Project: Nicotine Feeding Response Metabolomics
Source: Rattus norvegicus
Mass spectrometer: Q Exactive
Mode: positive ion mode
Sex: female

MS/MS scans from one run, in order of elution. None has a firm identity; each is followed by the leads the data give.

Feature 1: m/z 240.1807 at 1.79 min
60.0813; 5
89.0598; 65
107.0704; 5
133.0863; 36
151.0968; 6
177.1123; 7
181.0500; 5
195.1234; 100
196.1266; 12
Likely 3,6,9,12-Tetraoxatetradecan-1-ol, CCOCCOCCOCCOCCO (C10H22O5, [M+NH4]+). Class: Organooxygen compounds.
Assigned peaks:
m/z 89.0598 C4H9O2+ loss of C6H17NO3
m/z 107.0704 C4H11O3+ (piece *OCCOCCO)
m/z 151.0968 C6H15O4+ (piece *OCCOCCOCCO)
m/z 177.1123 C8H17O4+ loss of C2H9NO
m/z 195.1234 C8H19O5+ loss of C2H7N
Structure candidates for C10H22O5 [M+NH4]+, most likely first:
3,6,9,12-Tetraoxatetradecan-1-ol, CCOCCOCCOCCOCCO, p=73%
not listed, p=27%

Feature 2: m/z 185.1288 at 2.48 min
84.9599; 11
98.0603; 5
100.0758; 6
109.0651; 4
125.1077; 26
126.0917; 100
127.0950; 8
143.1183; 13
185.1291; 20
Likely formula C9H16N2O2 ([M+H]+, ion C9H17N2O2+).
Assigned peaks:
m/z 98.0603 C5H8NO+ loss of C4H9NO
m/z 100.0758 C5H10NO+ loss of C4H7NO
m/z 109.0651 C7H9O+ loss of C2H8N2O
m/z 125.1077 C7H13N2+ loss of C2H4O2
m/z 126.0917 C7H12NO+ loss of C2H5NO
m/z 143.1183 C7H15N2O+ loss of C2H2O
m/z 185.1291 C9H17N2O2+ precursor
Structure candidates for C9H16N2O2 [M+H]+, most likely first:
N-[3-(2-oxopyrrolidin-1-yl)propyl]acetamide, CC(=O)NCCCN1CCCC1=O, p=51%
not listed, p=49%

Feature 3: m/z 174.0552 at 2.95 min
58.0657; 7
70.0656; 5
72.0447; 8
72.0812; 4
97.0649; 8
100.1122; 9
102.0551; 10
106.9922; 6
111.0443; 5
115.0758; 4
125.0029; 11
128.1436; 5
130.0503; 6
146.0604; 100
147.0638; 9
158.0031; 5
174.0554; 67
Likely formula C10H7NO2 ([M+H]+, ion C10H8NO2+).
Assigned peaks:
m/z 146.0604 C9H8NO+ loss of CO
m/z 174.0554 C10H8NO2+ precursor
Structure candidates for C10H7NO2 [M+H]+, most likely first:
2-quinolinecarboxylic acid, O=C(O)c1ccc2ccccc2n1, p=30%
not listed, p=70%
